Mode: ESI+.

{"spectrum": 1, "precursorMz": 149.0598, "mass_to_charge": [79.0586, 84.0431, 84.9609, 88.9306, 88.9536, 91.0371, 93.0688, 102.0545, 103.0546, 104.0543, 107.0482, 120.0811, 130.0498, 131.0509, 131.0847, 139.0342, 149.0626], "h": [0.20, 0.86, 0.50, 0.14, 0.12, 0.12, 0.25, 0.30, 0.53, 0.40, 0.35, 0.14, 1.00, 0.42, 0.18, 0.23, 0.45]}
Losses from the precursor: C2H2O to 107.0482, CH2O2 to 103.0546. Fragments with one fitting formula: 103.0546 C8H7+. Eluted at 0.7 min.

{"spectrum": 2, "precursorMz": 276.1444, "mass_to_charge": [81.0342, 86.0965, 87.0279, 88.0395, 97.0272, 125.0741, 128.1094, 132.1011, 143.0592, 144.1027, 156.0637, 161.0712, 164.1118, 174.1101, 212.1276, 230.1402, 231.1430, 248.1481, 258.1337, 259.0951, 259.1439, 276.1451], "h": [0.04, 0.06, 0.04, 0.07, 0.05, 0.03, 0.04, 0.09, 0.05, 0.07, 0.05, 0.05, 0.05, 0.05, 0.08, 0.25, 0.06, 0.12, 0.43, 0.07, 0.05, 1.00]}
Composition C12H22NO6+; not identified further. Eluted at 0.7 min.

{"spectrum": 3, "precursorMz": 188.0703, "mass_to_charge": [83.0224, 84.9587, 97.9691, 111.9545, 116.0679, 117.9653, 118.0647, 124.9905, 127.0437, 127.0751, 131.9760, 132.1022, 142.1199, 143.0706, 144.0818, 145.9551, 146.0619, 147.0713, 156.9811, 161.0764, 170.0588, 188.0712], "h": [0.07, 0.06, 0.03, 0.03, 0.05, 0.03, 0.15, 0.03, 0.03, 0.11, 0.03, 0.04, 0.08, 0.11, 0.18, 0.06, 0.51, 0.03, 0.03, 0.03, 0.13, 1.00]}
Best ion formula, uncertain: C11H10NO2+. Eluted at 0.7 min.

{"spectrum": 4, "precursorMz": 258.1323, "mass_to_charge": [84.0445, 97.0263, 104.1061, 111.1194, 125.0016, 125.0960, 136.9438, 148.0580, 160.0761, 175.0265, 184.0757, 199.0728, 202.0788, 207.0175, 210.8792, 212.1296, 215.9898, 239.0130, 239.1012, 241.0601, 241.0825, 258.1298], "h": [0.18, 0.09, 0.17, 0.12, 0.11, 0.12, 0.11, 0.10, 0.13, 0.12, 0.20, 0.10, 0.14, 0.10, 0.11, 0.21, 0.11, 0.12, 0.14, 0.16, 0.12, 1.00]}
Fragments with one fitting formula: 125.0960 C8H13O+, 84.0445 C4H6NO+. Eluted at 0.7 min.

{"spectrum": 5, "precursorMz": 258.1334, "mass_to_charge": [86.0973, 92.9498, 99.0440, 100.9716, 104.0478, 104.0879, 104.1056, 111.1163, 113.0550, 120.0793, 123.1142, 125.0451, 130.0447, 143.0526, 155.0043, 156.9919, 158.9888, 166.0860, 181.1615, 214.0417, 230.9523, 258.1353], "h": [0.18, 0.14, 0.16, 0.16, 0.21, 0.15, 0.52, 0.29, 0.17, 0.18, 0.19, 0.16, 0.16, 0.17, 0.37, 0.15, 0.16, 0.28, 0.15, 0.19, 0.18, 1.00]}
Fragments with one fitting formula: 111.1163 C8H15+, 99.0440 C5H7O2+. Eluted at 0.8 min.

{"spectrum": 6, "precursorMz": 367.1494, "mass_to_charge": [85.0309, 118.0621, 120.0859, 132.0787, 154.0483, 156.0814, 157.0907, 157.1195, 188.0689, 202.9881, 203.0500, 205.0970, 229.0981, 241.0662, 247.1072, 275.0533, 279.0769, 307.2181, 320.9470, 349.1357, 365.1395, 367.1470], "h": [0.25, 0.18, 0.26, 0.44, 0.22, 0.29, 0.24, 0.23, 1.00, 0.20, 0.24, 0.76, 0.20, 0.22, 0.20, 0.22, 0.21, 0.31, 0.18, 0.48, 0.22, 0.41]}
Losses from the precursor: C6H10O5 to 205.0970. Fragments with one fitting formula: 156.0814 C11H10N+. Eluted at 0.9 min.

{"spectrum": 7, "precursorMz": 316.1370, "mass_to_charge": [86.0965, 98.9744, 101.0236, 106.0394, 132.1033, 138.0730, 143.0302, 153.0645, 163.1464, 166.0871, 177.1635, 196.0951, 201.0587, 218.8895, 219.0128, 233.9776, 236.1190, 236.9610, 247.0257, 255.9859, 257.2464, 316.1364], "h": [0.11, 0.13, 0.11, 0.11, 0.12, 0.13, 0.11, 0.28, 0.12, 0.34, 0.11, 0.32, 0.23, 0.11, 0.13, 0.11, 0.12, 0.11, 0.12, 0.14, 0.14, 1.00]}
Best ion formula, uncertain: C12H23NNaO7+. Another ion of the same compound would help confirm this. Eluted at 0.9 min.

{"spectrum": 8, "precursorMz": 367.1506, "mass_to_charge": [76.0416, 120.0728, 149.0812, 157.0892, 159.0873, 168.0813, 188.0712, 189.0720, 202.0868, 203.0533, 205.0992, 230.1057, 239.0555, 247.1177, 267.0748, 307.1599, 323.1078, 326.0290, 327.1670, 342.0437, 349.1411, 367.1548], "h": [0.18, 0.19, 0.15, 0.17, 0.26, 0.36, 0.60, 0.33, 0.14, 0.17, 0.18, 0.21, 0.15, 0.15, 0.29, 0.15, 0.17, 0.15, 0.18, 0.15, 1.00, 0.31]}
Losses from the precursor: H2O to 349.1411. Fragments with one fitting formula: 168.0813 C12H10N+, 149.0812 C6H13O4+. Eluted at 0.9 min.

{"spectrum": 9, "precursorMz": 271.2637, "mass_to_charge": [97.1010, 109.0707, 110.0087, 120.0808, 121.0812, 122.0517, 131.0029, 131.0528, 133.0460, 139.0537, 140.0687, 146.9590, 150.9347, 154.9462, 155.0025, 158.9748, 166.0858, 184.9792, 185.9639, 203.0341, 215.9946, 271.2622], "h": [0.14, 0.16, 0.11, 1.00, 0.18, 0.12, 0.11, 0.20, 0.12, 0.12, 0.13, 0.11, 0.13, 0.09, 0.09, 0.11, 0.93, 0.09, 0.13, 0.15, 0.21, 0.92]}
Fragments with one fitting formula: 97.1010 C7H13+. Eluted at 0.9 min.

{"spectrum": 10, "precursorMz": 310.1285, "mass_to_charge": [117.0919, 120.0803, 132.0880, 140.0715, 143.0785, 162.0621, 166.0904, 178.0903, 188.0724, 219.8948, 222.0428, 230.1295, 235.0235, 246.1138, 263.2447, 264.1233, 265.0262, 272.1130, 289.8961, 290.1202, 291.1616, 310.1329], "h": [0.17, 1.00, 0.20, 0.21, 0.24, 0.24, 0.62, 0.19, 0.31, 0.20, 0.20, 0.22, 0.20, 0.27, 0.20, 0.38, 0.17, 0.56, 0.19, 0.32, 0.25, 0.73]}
Losses from the precursor: CH2O2 to 264.1233. Fragments with one fitting formula: 120.0803 C8H10N+. Eluted at 1.0 min.

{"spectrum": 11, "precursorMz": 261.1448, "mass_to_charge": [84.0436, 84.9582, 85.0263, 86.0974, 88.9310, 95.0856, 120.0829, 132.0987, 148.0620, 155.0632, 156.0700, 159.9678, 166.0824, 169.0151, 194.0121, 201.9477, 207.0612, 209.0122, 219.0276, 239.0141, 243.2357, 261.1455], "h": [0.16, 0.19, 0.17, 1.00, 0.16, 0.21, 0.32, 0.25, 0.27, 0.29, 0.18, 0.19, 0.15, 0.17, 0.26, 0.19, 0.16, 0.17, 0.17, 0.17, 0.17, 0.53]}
Composition C11H21N2O5+; not identified further. This scan alone may not settle the call. Much of the strong signal is not assigned to this ion. Eluted at 1.0 min.

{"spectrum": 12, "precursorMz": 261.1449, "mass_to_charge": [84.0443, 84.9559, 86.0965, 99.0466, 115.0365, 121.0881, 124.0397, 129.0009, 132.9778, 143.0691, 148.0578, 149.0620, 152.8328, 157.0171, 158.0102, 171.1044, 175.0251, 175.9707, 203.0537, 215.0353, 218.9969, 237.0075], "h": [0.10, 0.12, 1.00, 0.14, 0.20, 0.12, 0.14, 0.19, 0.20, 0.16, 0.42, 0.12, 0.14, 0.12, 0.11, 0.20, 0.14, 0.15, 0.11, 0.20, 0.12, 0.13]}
Fragments with one fitting formula: 86.0965 C5H12N+, 84.0443 C4H6NO+. Eluted at 1.0 min.

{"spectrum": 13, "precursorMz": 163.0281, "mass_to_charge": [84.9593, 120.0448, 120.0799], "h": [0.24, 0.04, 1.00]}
Reads as inorganic or metal-containing ion. This scan alone may not settle the call. Estimated probability 0.78. Eluted at 1.0 min.

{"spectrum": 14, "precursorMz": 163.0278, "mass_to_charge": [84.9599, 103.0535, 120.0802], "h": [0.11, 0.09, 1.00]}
Reads as inorganic or metal-containing ion. This scan alone may not settle the call. Estimated probability 0.71. Eluted at 1.0 min.

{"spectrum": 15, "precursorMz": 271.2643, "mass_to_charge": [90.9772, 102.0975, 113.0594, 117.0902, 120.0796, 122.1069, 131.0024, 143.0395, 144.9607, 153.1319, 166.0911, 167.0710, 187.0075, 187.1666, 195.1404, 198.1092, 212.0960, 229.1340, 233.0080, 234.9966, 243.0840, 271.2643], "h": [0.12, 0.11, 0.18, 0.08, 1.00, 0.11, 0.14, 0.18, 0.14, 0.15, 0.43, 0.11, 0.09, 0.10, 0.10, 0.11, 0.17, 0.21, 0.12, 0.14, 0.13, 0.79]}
No annotation. Eluted at 1.1 min.

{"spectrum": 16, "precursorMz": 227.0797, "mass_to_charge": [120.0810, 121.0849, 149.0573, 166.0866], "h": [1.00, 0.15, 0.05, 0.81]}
C11H12N2NaO2+; most likely C11H12N2O2 as [M+Na]+. No structure assigned. Another ion of the same compound would help confirm this. Estimated probability 0.81. Eluted at 1.1 min.
Peak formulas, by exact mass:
  120.0810 C8H10N+ (C3H2NNaO2 lost)
  149.0573 C7H10NaO2+ (C4H2N2 lost)

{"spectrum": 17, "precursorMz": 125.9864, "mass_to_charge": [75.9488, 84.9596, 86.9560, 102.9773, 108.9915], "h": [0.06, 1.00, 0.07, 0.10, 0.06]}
Reads as inorganic or metal-containing ion. Estimated probability 0.65. Eluted at 1.1 min.

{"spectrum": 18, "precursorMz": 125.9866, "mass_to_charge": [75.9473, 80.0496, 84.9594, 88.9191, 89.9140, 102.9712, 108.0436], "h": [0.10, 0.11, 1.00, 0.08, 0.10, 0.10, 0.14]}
Probably not a sample metabolite as such: calcium adduct ion, CaC3H4NO2+. Estimated probability 0.65. Eluted at 1.2 min.

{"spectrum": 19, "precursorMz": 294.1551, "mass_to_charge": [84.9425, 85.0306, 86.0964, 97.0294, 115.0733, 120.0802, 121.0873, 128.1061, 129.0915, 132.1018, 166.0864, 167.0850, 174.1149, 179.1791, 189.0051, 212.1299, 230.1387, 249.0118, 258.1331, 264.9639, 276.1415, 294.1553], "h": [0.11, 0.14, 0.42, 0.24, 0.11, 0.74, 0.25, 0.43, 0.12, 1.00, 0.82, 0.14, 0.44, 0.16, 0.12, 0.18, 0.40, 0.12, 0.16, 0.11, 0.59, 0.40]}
Best ion formula, uncertain: C12H24NO7+. Class: Carboxylic acids and derivatives. Estimated probability 0.89. Eluted at 1.2 min.
Peak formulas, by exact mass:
  86.0964 C5H12N+
  97.0294 C5H5O2+ (C7H19NO5 lost)
  120.0802 C8H10N+ (C4H14O7 lost)
  128.1061 C7H14NO+ (C5H10O6 lost)
  129.0915 C7H13O2+ (C5H11NO5 lost)
  132.1018 C6H14NO2+ (C6H10O5 lost)
  166.0864 C9H12NO2+ (C3H12O5 lost)
  230.1387 C11H20NO4+ (CH2O2 + H2O lost)
  258.1331 C12H20NO5+ (2 H2O lost)
  294.1553 C12H24NO7+ precursor

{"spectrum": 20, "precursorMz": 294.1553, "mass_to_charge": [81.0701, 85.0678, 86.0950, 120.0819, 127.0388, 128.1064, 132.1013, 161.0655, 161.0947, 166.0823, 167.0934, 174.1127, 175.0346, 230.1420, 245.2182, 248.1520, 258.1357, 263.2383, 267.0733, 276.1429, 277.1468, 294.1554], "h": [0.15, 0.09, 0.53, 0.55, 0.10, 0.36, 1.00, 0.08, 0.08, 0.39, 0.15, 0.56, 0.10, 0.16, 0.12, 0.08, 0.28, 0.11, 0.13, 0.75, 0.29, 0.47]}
Best ion formula, uncertain: C12H24NO7+. Eluted at 1.2 min.

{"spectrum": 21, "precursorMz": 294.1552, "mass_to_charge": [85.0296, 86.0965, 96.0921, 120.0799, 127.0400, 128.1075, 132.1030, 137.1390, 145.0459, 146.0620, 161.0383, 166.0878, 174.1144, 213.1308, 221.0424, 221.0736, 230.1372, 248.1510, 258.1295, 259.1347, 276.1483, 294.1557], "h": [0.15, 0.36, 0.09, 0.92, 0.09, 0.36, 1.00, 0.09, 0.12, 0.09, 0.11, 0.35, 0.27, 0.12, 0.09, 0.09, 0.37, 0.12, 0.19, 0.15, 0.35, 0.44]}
Composition C12H24NO7+; not identified further. This scan alone may not settle the call. Estimated probability 0.94. Eluted at 1.2 min.
Peak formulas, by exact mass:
  86.0965 C5H12N+
  120.0799 C8H10N+ (C4H14O7 lost)
  127.0400 C6H7O3+ (C6H17NO4 lost)
  128.1075 C7H14NO+ (C5H10O6 lost)
  132.1030 C6H14NO2+ (C6H10O5 lost)
  294.1557 C12H24NO7+ precursor

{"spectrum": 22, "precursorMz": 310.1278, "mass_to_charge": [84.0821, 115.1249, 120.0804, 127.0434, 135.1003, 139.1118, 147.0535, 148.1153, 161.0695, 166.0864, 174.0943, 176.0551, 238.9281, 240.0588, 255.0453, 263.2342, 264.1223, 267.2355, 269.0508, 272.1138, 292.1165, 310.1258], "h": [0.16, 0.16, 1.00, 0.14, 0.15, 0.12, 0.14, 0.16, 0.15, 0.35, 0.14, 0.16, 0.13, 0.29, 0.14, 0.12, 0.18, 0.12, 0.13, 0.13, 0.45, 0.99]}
Losses from the precursor: H2O to 292.1165, CH2O2 to 264.1223. Fragments with one fitting formula: 139.1118 C9H15O+, 120.0804 C8H10N+. Eluted at 1.2 min.

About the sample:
Organism or sample type: Homo sapiens
Mass spectrometer: maXis 4G
Preparation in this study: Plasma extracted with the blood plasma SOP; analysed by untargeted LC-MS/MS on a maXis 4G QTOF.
Clinical group: healthy
Material: blood plasma
Data set: Nobel twin study blood plasma
Tags: blood, serum, twins, NAFLD, Cirrhosis
Accession: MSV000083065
